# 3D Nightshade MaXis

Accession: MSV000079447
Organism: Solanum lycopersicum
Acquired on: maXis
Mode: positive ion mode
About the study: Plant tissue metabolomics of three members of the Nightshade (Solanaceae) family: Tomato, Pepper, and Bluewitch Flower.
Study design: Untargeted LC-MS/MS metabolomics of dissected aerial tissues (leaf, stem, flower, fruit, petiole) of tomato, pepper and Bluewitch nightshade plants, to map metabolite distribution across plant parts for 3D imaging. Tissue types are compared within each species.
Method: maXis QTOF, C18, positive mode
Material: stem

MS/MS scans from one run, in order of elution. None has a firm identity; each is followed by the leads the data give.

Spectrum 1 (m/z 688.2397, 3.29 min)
131.0461 8 / 137.0603 21 C8H9O2+ / 147.0424 13 / 151.0390 36 C8H7O3+ / 163.0755 13 C10H11O2+ / 181.0498 20 C9H9O4+ / 191.0695 100 C11H11O3+ / 192.0731 17 / 193.0310 13 C10H9O2S+ / 263.0908 11 C14H15O5+ / 325.1056 11 / 329.1357 12 / 355.1169 19 C20H19O6+ / 387.1445 22
Identity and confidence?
Ion formula probably C34H42NO12S+.

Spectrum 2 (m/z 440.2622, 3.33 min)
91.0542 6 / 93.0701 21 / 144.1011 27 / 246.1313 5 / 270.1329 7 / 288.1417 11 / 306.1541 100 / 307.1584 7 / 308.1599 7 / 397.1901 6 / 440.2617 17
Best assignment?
Small ions: 93.0701 C7H9+, 91.0542 C7H7+.

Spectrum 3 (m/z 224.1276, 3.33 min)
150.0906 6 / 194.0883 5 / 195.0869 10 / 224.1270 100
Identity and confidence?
Ion formula probably C12H18NO3+. A better scan would help confirm this.

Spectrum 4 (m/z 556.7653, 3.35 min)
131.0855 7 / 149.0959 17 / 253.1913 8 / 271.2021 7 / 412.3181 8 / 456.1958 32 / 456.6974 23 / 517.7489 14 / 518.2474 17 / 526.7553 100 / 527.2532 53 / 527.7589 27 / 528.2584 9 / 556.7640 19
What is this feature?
Neutral losses: CH2O to 526.7553. Small ions: 131.0855 C10H11+.

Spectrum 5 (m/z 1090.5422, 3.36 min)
127.0388 21 C6H7O3+ / 131.0863 15 C10H11+ / 145.0494 48 C6H9O4+ / 149.0951 45 C10H13O+ / 163.0599 30 C6H11O5+ / 166.1221 18 C10H16NO+ / 253.1935 84 C19H25+ / 365.2823 20 C26H37O+ / 394.3095 28 C27H40NO+ / 412.3206 13 C27H42NO2+ / 1030.5186 100 C50H80NO21+ loss of C2H4O2 / 1031.5189 62 / 1032.5238 30 / 1090.5421 38 precursor
Best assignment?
Ion C52H84NO23+, likely [M+H]+ of C52H83NO23; structure open.
Possible structures for C52H83NO23 [M+H]+ (probability): 20% CC(=O)OC1CC(C)CNC12OC1CC3C4CC=C5CC(OC6OC(CO)C(OC7OC(CO)C(O)C(OC8OCC(O)C(O)C8O)C7OC7OC(CO)C(O)C(O)C7O)C(O)C6O)CCC5(C)C4CCC3(C)C1C2C (in silico); 80% something else

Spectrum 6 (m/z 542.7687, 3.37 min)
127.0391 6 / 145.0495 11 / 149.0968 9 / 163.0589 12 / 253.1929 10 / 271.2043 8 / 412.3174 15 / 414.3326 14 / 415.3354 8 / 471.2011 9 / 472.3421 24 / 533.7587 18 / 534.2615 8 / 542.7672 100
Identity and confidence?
Small ions: 149.0968 C10H13O+, 127.0391 C6H7O3+.

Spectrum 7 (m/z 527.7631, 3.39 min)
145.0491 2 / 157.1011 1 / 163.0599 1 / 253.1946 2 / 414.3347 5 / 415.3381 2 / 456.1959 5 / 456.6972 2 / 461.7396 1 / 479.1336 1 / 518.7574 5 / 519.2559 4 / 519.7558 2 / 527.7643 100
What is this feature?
Small ions: 157.1011 C12H13+.

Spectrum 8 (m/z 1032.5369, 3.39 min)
127.0391 3 C6H7O3+ / 145.0493 6 C6H9O4+ / 157.1010 3 C12H13+ / 163.0598 3 C6H11O5+ / 253.1949 18 C19H25+ / 254.1975 3 / 271.2053 5 C19H27O+ / 396.3250 12 C27H42NO+ / 414.3354 16 C27H44NO2+ / 415.3388 4 / 576.3874 7 C33H54NO7+ / 1014.5270 7 C50H80NO20+ loss of H2O / 1015.5323 3 / 1032.5396 100 precursor
What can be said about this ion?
[M+H]+ of C50H81NO21; probably Dehydrotomatine, CC1CCC2(NC1)OC1CC3C4CC=C5CC(OC6OC(CO)C(OC7OC(CO)C(O)C(OC8OCC(O)C(O)C8O)C7OC7OC(CO)C(O)C(O)C7O)C(O)C6O)CCC5(C)C4CCC3(C)C1C2C or a near isomer. Class: Steroids and steroid derivatives.
Possible structures for C50H81NO21 [M+H]+ (probability): 44% Dehydrotomatine, CC1CCC2(NC1)OC1CC3C4CC=C5CC(OC6OC(CO)C(OC7OC(CO)C(O)C(OC8OCC(O)C(O)C8O)C7OC7OC(CO)C(O)C(O)C7O)C(O)C6O)CCC5(C)C4CCC3(C)C1C2C; 56% something else

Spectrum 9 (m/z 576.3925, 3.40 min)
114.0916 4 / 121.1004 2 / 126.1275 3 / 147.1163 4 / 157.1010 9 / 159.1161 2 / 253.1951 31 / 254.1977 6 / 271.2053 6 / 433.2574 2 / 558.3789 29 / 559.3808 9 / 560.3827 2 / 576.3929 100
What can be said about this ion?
Small ions: 159.1161 C12H15+, 157.1010 C12H13+, 147.1163 C11H15+, 126.1275 C8H16N+, 121.1004 C9H13+, 114.0916 C6H12NO+.

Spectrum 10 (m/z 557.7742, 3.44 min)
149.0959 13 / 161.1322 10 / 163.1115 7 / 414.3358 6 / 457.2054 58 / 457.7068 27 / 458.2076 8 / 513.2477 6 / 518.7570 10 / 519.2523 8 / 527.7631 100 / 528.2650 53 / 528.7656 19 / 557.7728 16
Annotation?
Neutral losses: CH2O to 527.7631. Small ions: 161.1322 C12H17+.

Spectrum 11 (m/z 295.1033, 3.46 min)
97.0288 72 C5H5O2+ loss of C6H14O7 / 98.0321 6 / 103.0395 5 C4H7O3+ loss of C7H12O6 / 109.0292 7 C6H5O2+ loss of C5H14O7 / 115.0395 100 C5H7O3+ loss of C6H12O6 / 116.0425 5 / 127.0396 15 C6H7O3+ loss of C5H12O6 / 133.0492 26 C5H9O4+ loss of C6H10O5 / 145.0493 31 C6H9O4+ loss of C5H10O5 / 163.0588 4 C6H11O5+ loss of C5H8O4 / 193.0503 6 C10H9O4+ loss of CH10O5 / 241.0689 4 C11H13O6+ loss of 3 H2O
Best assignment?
Ion C11H19O9+, likely [M+H]+ of C11H18O9; structure open.
Possible structures for C11H20O10 [M+H-H2O]+ (probability): 12% Vicianose, OC1COC(OCC2OC(O)C(O)C(O)C2O)C(O)C1O; 88% something else

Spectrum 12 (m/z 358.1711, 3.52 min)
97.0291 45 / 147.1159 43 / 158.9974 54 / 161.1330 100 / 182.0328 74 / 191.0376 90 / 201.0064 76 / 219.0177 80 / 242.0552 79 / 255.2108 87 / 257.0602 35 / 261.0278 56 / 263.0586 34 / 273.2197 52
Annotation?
Small ions: 161.1330 C12H17+, 147.1159 C11H15+, 97.0291 C5H5O2+.

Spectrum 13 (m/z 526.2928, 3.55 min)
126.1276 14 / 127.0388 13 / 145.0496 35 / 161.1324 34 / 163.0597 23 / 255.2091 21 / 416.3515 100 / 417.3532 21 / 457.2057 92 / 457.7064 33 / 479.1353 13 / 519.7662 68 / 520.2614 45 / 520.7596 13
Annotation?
Small ions: 161.1324 C12H17+, 126.1276 C8H16N+.

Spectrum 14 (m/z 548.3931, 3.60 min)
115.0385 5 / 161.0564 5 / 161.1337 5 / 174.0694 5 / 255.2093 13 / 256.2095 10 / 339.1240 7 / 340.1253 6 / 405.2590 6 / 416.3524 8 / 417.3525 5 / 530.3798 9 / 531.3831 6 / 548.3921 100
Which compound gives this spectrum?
Ion formula C32H54NO6+; adduct and structure open. A better scan would help confirm this.

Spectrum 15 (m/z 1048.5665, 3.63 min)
127.0364 4 / 133.0480 4 / 140.1426 5 C9H18N+ / 145.0522 4 C9H7NO+• / 163.0598 5 C6H11O5+ / 255.2098 7 C19H27+ / 256.2110 6 / 273.2194 6 C19H29O+ / 413.3483 5 / 430.3686 8 C28H48NO2+ / 1030.5583 12 C51H84NO20+ loss of H2O / 1031.5626 8 C51H85NO20+• / 1032.5620 5 / 1048.5684 100 precursor
What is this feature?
Ion C51H86NO21+, likely [M+H]+ of C51H85NO21; structure open. Class: Steroids and steroid derivatives.

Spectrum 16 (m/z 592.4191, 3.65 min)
107.0875 3 / 127.0404 1 C9H5N+• / 128.1103 1 / 138.1269 3 C9H16N+ / 140.1418 2 / 145.0525 1 C9H7NO+• / 161.1331 4 C12H17+ / 255.2102 7 C19H27+ / 273.2207 1 C19H29O+ / 435.2752 2 C25H39O6+ loss of C9H19NO / 574.4097 11 C34H56NO6+ loss of H2O / 575.4109 2 / 576.4059 2 / 592.4186 100 precursor
What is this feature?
Ion C34H58NO7+, likely [M+H]+ of C34H57NO7; structure open. Class: Steroids and steroid derivatives.
Possible structures for C34H57NO7 [M+H]+ (probability): 18% CC1CCC2(OC3CC4C5CCC6CC(OC7OC(CO)C(O)C(O)C7O)CCC6(C)C5CCC4(C)C3C2C)N(C)C1 (in silico); 82% something else

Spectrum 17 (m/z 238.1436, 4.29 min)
136.1115 12 C9H14N+ loss of C4H6O3 / 137.0960 6 C9H13O+ loss of C4H7NO2 / 148.0752 6 C9H10NO+ loss of C4H10O2 / 178.1225 100 C11H16NO+ loss of C2H4O2 / 179.1256 15 / 238.1439 28 precursor
Best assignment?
Ion C13H20NO3+, likely [M+H]+ of C13H19NO3; structure open.

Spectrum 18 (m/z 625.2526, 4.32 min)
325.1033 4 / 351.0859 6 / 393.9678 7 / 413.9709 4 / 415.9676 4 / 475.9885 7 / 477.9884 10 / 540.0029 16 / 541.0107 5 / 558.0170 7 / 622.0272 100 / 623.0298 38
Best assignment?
Ion formula probably C36H37N2O8+. Some main peaks are unassigned, so the spectrum may be mixed.

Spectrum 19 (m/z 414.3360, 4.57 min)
114.0917 5 C6H12NO+ / 126.1268 2 C8H16N+ / 161.1327 6 C12H17+ / 162.1356 3 / 213.1615 2 / 255.2043 3 / 271.2054 16 C19H27O+ loss of C8H17NO / 272.2054 4 / 273.2155 3 / 396.3254 7 C27H42NO+ loss of H2O / 397.3303 2 / 398.3266 2 / 414.3352 100 precursor
What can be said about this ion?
Tentatively Solasodine, CC1CCC2(NC1)OC1CC3C4CC=C5CC(O)CCC5(C)C4CCC3(C)C1C2C (C27H43NO2, [M+H]+). Class: Steroids and steroid derivatives.
Possible structures for C27H43NO2 [M+H]+ (probability): 58% Solasodine, CC1CCC2(NC1)OC1CC3C4CC=C5CC(O)CCC5(C)C4CCC3(C)C1C2C; 6% CC1CCC2(NC1)OC1CC3C4CCC5CCC=C(O)C5(C)C4CCC3(C)C1C2C; 36% something else

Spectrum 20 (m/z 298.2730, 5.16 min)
100.0755 7 C5H10NO+ loss of C13H26O / 107.0846 5 C8H11+ loss of C10H25NO2 / 121.0988 4 / 133.1013 7 C10H13+ loss of C8H23NO2 / 154.1225 6 C9H16NO+ loss of C9H20O / 250.2514 19 C17H32N+ loss of CH4O2 / 251.2537 4 / 260.2455 4 / 262.2520 15 C18H32N+ loss of 2 H2O / 263.2560 4 / 280.2627 100 C18H34NO+ loss of H2O / 281.2641 18 / 282.2713 5
What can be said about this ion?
Tentatively the lipid SPB 18:2;O2 (C18H35NO2, [M+H]+).

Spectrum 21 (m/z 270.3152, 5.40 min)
156.1740 2 C10H22N+ loss of C8H18 / 158.1902 15 C10H24N+ loss of C8H16 / 159.1926 2 / 270.3152 100 precursor
Identity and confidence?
[M]+ of C18H40N, probably Dimethyldioctylammonium, CCCCCCCC[N+](C)(C)CCCCCCCC. Class: Organonitrogen compounds.
Possible structures for C18H40N [M]+ (probability): 83% Dimethyldioctylammonium, CCCCCCCC[N+](C)(C)CCCCCCCC; 17% something else

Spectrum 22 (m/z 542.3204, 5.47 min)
146.9812 100 C2H5NaO4P+ / 240.0990 6 / 337.2720 47 / 338.2750 10 / 359.2547 14 C21H36NaO3+ loss of C5H14NO4P / 483.2471 85 C23H41NaO7P+ loss of C3H9N / 484.2513 19 / 485.2455 4 / 542.3190 38 precursor
What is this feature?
Ion C26H50NNaO7P+, likely [M+Na]+ of C26H50NO7P; structure open. Class: Glycerophospholipids.

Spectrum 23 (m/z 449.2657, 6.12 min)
109.1013 4 C8H13+ / 112.9999 9 CH6O4P+ / 169.0259 11 C4H10O5P+ / 187.0357 5 C4H12O6P+ / 263.2358 5 C18H31O+ loss of C4H11O6P / 337.2733 100 C21H37O3+ loss of CH5O4P / 338.2762 18
Best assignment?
[M+H]+ of C22H41O7P; a weak lead is CCCCCC=CCC=CCCCCCCCC(=O)OCC(O)COP(=O)(O)OC or something close to it. Class: Glycerophospholipids.
Possible structures for C22H41O7P [M+H]+ (probability): 60% CCCCCC=CCC=CCCCCCCCC(=O)OCC(O)COP(=O)(O)OC; 4% CCCCCC=CCC=CCCCCCCCC(=O)OC(CO)COP(=O)(O)OC (in silico); 36% something else

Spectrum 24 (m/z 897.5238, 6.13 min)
112.9979 4 / 121.1004 5 C9H13+ / 169.0254 12 C4H10O5P+ / 187.0380 4 C11H7O3+ / 263.2365 6 C18H31O+ / 337.2729 100 C21H37O3+ / 338.2746 21
Identity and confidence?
Ion formula probably C44H83O14P2+.
Possible structures for C22H41O7P [2M+H]+ (probability): 30% CCCCCC=CCC=CCCCCCCCC(=O)OCC(O)COP(=O)(O)OC; 70% something else

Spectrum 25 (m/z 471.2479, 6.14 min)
95.0848 7 C7H11+ / 109.1005 6 C8H13+ / 121.0981 7 / 123.1166 6 C9H15+ / 134.9815 82 CH5NaO4P+ / 135.1193 6 / 209.0183 8 C4H11NaO6P+ / 263.2318 6 / 337.2725 100 / 338.2769 24 / 359.2536 11 C21H36NaO3+ loss of CH5O4P / 360.2574 5 / 377.2649 5 C21H38NaO4+ loss of CH3O3P / 471.2483 63 precursor
Which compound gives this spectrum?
[M+Na]+ of C22H41O7P; a weak lead is CCCCCC=CCC=CCCCCCCCC(=O)OCC(O)COP(=O)(O)OC or something close to it. Class: Glycerophospholipids.
Possible structures for C22H41O7P [M+Na]+ (probability): 56% CCCCCC=CCC=CCCCCCCCC(=O)OCC(O)COP(=O)(O)OC; 6% CCCCCC=CCC=CCCCCCCCC(=O)OC(CO)COP(=O)(O)OC (in silico); 38% something else

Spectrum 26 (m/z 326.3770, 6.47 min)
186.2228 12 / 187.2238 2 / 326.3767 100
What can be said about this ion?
Ion formula C22H48N+; adduct and structure open. A better scan would help confirm this.

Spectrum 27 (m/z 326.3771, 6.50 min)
186.2218 15 C12H28N+ loss of C10H20 / 187.2231 4 / 326.3763 100 precursor
What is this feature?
[M]+ of C22H48N: Didecyl-dimethylammonium, CCCCCCCCCC[N+](C)(C)CCCCCCCCCC, or an isomer much like it. Class: Organonitrogen compounds.
Possible structures for C22H48N [M]+ (probability): 96% Didecyl-dimethylammonium, CCCCCCCCCC[N+](C)(C)CCCCCCCCCC; 4% something else

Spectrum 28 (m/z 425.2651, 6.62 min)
109.0981 6 / 112.9998 21 CH6O4P+ / 169.0265 87 C4H10O5P+ / 170.0306 8 / 171.0333 5 / 187.0372 7 C4H12O6P+ / 239.2343 7 / 257.2462 7 C16H33O2+ loss of C4H9O5P / 313.2731 100 C19H37O3+ loss of CH5O4P / 314.2780 13
Best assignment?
[M+H]+ of C20H41O7P; a weak lead is CCCCCCCCCCCCCCCC(=O)OCC(O)COP(=O)(O)OC or something close to it. Class: Glycerophospholipids.
Possible structures for C20H41O7P [M+H]+ (probability): 62% CCCCCCCCCCCCCCCC(=O)OCC(O)COP(=O)(O)OC; 5% CCCCCCCCCCCCCCCC(=O)OC(CO)COP(=O)(O)OC (in silico); 33% something else

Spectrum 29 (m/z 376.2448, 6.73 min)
136.1131 4 / 182.1150 6 C8H17NNaO2+ loss of C12H18O2 / 204.0995 6 C10H15NNaO2+ loss of C10H20O2 / 264.1198 14 C12H19NNaO4+ loss of C8H16 / 316.2240 11 C18H31NNaO2+ loss of C2H4O2 / 376.2449 100 precursor
Which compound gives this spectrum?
Ion formula probably C20H35NNaO4+.
Possible structures for C20H35NO4 [M+Na]+ (probability): 22% CCCCCCCCCC(=O)OC1CC2CC(OC(C)=O)C(C1)N2C; 78% something else
